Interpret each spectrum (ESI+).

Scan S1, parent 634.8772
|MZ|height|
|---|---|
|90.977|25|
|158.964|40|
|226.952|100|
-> Reads as inorganic or metal-containing ion. RT = 21.3 min CE 27.5.

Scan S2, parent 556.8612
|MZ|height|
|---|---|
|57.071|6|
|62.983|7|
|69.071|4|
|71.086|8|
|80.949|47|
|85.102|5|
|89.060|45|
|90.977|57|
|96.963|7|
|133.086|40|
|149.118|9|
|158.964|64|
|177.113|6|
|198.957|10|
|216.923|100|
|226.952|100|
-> Reads as inorganic or metal-containing ion. RT = 21.3 min CE 27.5.

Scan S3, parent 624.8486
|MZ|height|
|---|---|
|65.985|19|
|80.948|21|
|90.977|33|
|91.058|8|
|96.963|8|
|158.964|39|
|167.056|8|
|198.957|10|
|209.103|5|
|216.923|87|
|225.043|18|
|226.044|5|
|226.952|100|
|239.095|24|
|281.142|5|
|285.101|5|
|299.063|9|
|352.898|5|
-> Reads as inorganic or metal-containing ion. RT = 21.3 min CE 27.5.

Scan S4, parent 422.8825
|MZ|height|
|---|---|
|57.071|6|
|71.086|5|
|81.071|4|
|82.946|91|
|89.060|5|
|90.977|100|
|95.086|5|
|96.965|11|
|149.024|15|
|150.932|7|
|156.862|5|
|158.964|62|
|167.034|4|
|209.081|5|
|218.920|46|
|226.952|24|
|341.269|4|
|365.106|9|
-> Reads as inorganic or metal-containing ion. The spectrum may be mixed. RT = 21.4 min CE 27.5.

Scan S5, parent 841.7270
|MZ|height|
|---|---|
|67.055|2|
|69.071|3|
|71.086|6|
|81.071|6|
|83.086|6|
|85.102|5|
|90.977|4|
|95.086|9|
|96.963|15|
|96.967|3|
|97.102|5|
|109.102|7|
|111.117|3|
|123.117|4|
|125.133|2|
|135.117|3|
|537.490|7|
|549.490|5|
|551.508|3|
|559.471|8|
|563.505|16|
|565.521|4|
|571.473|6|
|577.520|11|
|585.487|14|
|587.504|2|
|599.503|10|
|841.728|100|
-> Best ion formula, uncertain: C52H98NaO6+. RT = 21.4 min CE 27.5.
Peaks: 67.055 = C5H7+; 69.071 = C5H9+; 71.086 = C5H11+; 81.071 = C6H9+; 83.086 = C6H11+; 85.102 = C6H13+; 95.086 = C7H11+; 97.102 = C7H13+; 109.102 = C8H13+; 111.117 = C8H15+; 123.117 = C9H15+; 125.133 = C9H17+; 135.117 = C10H15+; 537.490 = C34H65O4+; 549.490 = C35H65O4+; 559.471 = C34H64NaO4+; 563.505 = C36H67O4+; 565.521 = C36H69O4+; 571.473 = C35H64NaO4+; 585.487 = C36H66NaO4+; 599.503 = C37H68NaO4+; 841.728 = precursor

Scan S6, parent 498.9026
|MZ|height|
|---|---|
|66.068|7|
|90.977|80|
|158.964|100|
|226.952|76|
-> Likely salt cluster ion: C7H3O10F6Na6+. RT = 21.4 min CE 27.5.

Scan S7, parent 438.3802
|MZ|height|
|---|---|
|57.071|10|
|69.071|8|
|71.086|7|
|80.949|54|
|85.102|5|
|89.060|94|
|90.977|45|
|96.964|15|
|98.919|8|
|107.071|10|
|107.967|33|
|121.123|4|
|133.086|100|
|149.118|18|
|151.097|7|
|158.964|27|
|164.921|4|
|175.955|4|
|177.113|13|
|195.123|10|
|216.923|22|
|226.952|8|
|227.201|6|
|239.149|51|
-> Ion C23H52NO6+, likely [M+NH4]+ of C23H48O6; structure open. RT = 21.4 min CE 27.5.
Chance of each structure for C23H48O6 [M+NH4]+: 2-[2-[2-[2-(2-tridecoxyethoxy)ethoxy]ethoxy]ethoxy]ethanol, CCCCCCCCCCCCCOCCOCCOCCOCCOCCO (0.30); CCCCCCCCCCCC(C)OCCOCCOCCOCCOCCO (in silico) (0.07); not listed (0.63)
Peaks: 57.071 = C4H9+; 69.071 = C5H9+; 71.086 = C5H11+; 85.102 = C6H13+; 107.071 = C4H11O3+; 149.118 = C7H17O3+; 151.097 = C6H15O4+; 195.123 = C8H19O5+; 227.201 = C14H27O2+; 239.149 = C10H23O6+

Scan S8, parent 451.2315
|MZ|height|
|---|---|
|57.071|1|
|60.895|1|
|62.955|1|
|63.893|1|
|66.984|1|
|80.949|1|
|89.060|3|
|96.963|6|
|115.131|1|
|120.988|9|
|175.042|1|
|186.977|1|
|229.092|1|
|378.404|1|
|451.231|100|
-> The ion is C22H36NaO8+. This ion alone may not settle the call. RT = 21.4 min CE 27.5.

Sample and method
Organism: Homo sapiens
Mass spectrometer: Thermo Q Exactive Orbitrap
Study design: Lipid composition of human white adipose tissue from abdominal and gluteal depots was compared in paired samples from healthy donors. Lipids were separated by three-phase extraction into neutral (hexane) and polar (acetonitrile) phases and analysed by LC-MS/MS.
Material: adipose tissue
Clinical group: healthy
Extract: acetonitrile phase (polar lipids)
Sample: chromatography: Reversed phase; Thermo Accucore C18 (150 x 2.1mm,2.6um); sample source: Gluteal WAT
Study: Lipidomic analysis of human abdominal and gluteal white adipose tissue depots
